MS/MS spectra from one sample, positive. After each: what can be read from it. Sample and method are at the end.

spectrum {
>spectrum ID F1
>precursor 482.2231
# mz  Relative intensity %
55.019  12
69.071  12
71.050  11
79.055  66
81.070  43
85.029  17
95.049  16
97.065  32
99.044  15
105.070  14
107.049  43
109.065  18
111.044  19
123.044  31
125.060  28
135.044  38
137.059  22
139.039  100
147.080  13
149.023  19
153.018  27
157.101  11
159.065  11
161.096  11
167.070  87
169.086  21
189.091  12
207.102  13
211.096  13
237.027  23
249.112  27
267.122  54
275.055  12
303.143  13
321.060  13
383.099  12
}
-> Low-mass fragments fit 157.101 C12H13+, 147.080 C10H11O+, 139.039 C7H7O3+, 125.060 C7H9O2+, 123.044 C7H7O2+, 111.044 C6H7O2+, 109.065 C7H9O+, 107.049 C7H7O+, 105.070 C8H9+, 99.044 C5H7O2+, 97.065 C6H9O+, 95.049 C6H7O+, 85.029 C4H5O2+, 81.070 C6H9+, 79.055 C6H7+, 71.050 C4H7O+. No formula scored well. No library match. CE 27.5.

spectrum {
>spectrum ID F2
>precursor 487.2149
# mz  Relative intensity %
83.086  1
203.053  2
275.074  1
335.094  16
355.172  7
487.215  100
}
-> Likely formula C21H36O11 ([M+Na]+, ion C21H36NaO11+). CE 27.5.

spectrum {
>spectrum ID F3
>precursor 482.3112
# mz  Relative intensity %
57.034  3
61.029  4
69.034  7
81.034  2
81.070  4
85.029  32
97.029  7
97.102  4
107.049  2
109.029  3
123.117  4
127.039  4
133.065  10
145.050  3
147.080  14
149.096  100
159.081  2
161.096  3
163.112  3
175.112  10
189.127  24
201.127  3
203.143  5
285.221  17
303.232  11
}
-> Ranked ion formulas (unconfirmed): C26H44NO7+ 0.85. Under C26H44NO7+: main product ions: 303.232 C20H31O2+, 285.221 C20H29O+, 203.143 C14H19O+, 189.127 C13H17O+, 175.112 C12H15O+, 149.096 C10H13O+, 147.080 C10H11O+, 133.065 C9H9O+, 97.102 C7H13+, 97.029 C5H5O2+, 85.029 C4H5O2+, 81.070 C6H9+, 69.034 C4H5O+. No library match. CE 27.5.

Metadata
Species named by the depositors: Illicium henryi
MS platform: Q Exactive
Dataset: Reference metabolome of Illicium henryi, several tissues, redundant spectra removed
